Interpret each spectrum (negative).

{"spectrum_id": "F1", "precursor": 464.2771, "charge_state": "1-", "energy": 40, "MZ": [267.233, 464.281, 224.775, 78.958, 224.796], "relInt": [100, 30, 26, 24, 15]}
Ion formula probably C22H43NO7P-. tR 4.3 min.
Fragment ions: 78.958 O3P- | 267.233 C17H31O2- loss of C5H12NO5P

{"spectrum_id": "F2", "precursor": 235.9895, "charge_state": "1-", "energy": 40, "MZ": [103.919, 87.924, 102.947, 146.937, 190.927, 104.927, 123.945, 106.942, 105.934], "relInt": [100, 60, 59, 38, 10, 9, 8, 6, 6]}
Reads as inorganic or metal-containing ion. The spectrum may be mixed. tR 4.3 min.

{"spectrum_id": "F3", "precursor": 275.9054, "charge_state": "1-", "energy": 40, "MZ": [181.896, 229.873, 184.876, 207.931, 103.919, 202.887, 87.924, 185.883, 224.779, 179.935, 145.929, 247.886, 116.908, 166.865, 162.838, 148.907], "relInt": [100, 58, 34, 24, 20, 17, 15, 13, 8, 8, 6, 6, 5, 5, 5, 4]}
Reads as inorganic or metal-containing ion. The spectrum may be mixed. tR 4.3 min.

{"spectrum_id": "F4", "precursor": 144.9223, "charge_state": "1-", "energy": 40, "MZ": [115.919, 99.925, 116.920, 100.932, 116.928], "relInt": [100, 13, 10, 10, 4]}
Reads as inorganic or metal-containing ion. tR 4.3 min.

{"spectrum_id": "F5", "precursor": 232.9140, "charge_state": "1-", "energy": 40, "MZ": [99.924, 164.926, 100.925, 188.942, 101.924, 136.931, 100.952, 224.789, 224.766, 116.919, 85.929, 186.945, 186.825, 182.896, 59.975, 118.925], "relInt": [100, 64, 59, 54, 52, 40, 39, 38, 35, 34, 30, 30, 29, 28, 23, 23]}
Reads as inorganic or metal-containing ion. The spectrum may be mixed. tR 4.3 min.

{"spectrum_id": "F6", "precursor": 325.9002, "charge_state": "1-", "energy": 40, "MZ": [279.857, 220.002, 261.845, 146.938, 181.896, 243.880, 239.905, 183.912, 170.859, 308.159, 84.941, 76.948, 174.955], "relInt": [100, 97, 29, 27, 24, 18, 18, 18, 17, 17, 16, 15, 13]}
Reads as inorganic or metal-containing ion. The spectrum may be mixed. tR 4.3 min.

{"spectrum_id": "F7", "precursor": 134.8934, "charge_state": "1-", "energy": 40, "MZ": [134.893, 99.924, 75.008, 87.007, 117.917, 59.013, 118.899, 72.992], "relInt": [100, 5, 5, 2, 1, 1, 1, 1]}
No confident match or formula. The spectrum may be mixed. tR 4.2 min.

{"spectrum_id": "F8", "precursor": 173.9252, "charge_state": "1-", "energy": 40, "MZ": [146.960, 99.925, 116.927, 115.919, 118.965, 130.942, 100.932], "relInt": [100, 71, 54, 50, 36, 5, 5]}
Reads as inorganic or metal-containing ion. tR 4.3 min.

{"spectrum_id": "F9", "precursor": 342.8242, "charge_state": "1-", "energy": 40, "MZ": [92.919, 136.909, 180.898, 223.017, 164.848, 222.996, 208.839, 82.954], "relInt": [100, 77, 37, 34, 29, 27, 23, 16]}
Reads as inorganic or metal-containing ion. tR 4.2 min.

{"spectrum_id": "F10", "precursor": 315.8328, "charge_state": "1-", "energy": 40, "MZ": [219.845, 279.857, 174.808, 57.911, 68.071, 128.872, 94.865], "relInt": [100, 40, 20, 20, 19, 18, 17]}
Reads as inorganic or metal-containing ion. tR 4.3 min.

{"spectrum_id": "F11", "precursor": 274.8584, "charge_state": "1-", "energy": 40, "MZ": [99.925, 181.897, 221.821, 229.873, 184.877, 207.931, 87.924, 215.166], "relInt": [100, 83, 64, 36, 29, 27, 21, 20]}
Reads as inorganic or metal-containing ion. tR 4.3 min.

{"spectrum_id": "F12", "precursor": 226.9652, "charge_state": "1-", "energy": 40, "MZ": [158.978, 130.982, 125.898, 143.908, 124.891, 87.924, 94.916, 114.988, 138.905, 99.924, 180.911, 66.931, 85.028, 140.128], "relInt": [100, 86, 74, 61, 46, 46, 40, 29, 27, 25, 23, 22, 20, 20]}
Reads as inorganic or metal-containing ion. The spectrum may be mixed. tR 4.3 min.

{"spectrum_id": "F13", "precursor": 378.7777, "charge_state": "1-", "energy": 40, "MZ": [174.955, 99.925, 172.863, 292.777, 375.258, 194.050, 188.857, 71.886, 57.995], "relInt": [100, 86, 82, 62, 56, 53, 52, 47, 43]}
Reads as inorganic or metal-containing ion. tR 4.3 min.

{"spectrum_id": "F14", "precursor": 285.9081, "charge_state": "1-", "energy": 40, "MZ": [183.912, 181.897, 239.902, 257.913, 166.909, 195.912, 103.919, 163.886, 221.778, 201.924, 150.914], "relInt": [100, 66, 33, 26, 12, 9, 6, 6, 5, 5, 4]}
Reads as inorganic or metal-containing ion. tR 4.3 min.

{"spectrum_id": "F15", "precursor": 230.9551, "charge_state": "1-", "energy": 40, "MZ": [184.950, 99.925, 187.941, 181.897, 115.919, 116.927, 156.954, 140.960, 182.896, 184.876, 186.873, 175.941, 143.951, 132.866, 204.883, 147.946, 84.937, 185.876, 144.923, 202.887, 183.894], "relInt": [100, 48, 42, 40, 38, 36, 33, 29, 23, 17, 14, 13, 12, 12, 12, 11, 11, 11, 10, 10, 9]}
Reads as inorganic or metal-containing ion. tR 4.3 min.

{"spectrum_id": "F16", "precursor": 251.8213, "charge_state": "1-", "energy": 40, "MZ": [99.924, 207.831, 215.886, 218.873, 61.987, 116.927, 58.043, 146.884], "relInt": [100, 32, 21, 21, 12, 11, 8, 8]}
Reads as inorganic or metal-containing ion. The spectrum may be mixed. tR 4.3 min.

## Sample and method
Source: Edwardsiella tarda
Acquired on: Agilent 6470A
Preparation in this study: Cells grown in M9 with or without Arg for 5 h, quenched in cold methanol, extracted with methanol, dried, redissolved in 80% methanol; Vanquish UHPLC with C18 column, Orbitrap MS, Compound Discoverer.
Sample metadata: treatment: control (no arginine); medium: M9 minimal medium; time: 5 h; material: Bacterial cells; strain: ATCC 15947
Data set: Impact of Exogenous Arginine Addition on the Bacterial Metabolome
